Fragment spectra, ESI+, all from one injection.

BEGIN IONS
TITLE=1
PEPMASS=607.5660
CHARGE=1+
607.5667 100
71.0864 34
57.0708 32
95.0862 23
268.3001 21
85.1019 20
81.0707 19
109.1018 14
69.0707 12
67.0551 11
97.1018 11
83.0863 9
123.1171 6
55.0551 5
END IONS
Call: Ion formula probably C39H75O4+. It comes off at 15.0 min.
Annotated peaks: 55.0551 C4H7+ | 57.0708 C4H9+ | 67.0551 C5H7+ | 69.0707 C5H9+ | 71.0864 C5H11+ | 81.0707 C6H9+ | 83.0863 C6H11+ | 85.1019 C6H13+ | 95.0862 C7H11+ | 97.1018 C7H13+ | 109.1018 C8H13+ | 123.1171 C9H15+ | 607.5667 C39H75O4+ precursor

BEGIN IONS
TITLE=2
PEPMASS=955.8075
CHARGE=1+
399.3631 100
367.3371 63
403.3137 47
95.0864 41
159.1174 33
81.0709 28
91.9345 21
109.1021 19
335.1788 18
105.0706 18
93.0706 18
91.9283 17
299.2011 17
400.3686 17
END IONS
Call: Ion formula probably C59H107N2O7+. Another ion of the same compound would help confirm this. It comes off at 15.0 min.
Annotated peaks: 81.0709 C6H9+ | 93.0706 C7H9+ | 95.0864 C7H11+ | 105.0706 C8H9+ | 109.1021 C8H13+ | 159.1174 C12H15+ | 299.2011 C20H27O2+ | 367.3371 C27H43+ | 403.3137 C28H39N2+

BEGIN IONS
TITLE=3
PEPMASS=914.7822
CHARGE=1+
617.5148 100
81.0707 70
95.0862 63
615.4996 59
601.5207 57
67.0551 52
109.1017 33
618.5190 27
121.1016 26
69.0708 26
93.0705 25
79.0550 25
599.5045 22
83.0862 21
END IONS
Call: Ion formula probably C57H104NO7+. It comes off at 15.0 min.
Annotated peaks: 67.0551 C5H7+ | 69.0708 C5H9+ | 79.0550 C6H7+ | 81.0707 C6H9+ | 83.0862 C6H11+ | 93.0705 C7H9+ | 95.0862 C7H11+ | 109.1017 C8H13+ | 121.1016 C9H13+ | 599.5045 C39H67O4+ | 601.5207 C39H69O4+ | 615.4996 C39H67O5+ | 617.5148 C39H69O5+

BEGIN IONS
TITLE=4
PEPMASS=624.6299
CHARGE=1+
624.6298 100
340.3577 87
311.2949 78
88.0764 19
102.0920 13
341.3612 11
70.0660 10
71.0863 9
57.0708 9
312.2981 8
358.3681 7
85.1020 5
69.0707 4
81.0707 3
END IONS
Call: Tentatively 2-[2-hydroxyethyl(octadecyl)amino]ethyl octadecanoate, CCCCCCCCCCCCCCCCCCN(CCO)CCOC(=O)CCCCCCCCCCCCCCCCC or a related isomer (C40H81NO3, [M+H]+). It comes off at 15.0 min.
Structure candidates for C40H81NO3 [M+H]+, most likely first: 2-[2-hydroxyethyl(octadecyl)amino]ethyl octadecanoate, CCCCCCCCCCCCCCCCCCN(CCO)CCOC(=O)CCCCCCCCCCCCCCCCC, p=0.70 | not listed, p=0.30
Annotated peaks: 57.0708 C4H9+ | 69.0707 C5H9+ | 70.0660 C4H8N+ | 71.0863 C5H11+ | 85.1020 C6H13+ | 88.0764 C4H10NO+ | 102.0920 C5H12NO+ | 311.2949 C20H39O2+ | 340.3577 C22H46NO+ | 358.3681 C22H48NO2+ | 624.6298 C40H82NO3+ precursor

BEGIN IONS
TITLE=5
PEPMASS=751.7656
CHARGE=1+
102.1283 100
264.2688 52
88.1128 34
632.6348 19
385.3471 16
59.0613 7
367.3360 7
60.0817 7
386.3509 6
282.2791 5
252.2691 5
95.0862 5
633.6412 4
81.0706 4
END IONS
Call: A weak lead: Cer 48:1;O2, C48H95NO3, [M+NH4]+. It comes off at 15.1 min.
Annotated peaks: 59.0613 C2H7N2+ | 60.0817 C3H10N+ | 88.1128 C5H14N+ | 95.0862 C7H11+ | 102.1283 C6H16N+ | 252.2691 C17H34N+ | 264.2688 C18H34N+ | 282.2791 C18H36NO+

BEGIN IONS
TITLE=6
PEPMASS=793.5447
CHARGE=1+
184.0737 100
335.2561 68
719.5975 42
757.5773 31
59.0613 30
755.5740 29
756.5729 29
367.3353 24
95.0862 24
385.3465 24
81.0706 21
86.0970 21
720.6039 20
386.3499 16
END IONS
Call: Fragments with one fitting formula: 95.0862 C7H11+, 86.0970 C5H12N+, 81.0706 C6H9+, 59.0613 C2H7N2+. Formula: undetermined. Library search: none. It comes off at 15.1 min.

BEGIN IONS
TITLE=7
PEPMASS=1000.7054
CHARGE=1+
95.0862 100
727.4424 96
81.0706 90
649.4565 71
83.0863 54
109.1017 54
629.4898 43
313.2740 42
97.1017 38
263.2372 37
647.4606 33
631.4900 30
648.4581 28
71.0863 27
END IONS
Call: Fragments with one fitting formula: 109.1017 C8H13+, 97.1017 C7H13+, 95.0862 C7H11+, 83.0863 C6H11+, 81.0706 C6H9+, 71.0863 C5H11+. Formula: undetermined. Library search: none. It comes off at 15.1 min.

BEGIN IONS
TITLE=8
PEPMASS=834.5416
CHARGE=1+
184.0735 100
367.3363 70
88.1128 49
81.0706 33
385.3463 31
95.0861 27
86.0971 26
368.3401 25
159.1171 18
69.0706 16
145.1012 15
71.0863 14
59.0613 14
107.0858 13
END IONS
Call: Fragments with one fitting formula: 159.1171 C12H15+, 107.0858 C8H11+, 95.0861 C7H11+, 88.1128 C5H14N+, 86.0971 C5H12N+, 81.0706 C6H9+, 71.0863 C5H11+, 69.0706 C5H9+, 59.0613 C2H7N2+. Formula: undetermined. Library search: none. It comes off at 15.1 min.

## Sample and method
Sample origin: Homo sapiens
Acquired on: Q-Exactive
Preparation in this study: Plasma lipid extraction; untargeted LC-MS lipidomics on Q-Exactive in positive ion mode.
Material: plasma
Clinical group: early-stage lung cancer
Method: positive mode LC-MS, Q-Exactive
Data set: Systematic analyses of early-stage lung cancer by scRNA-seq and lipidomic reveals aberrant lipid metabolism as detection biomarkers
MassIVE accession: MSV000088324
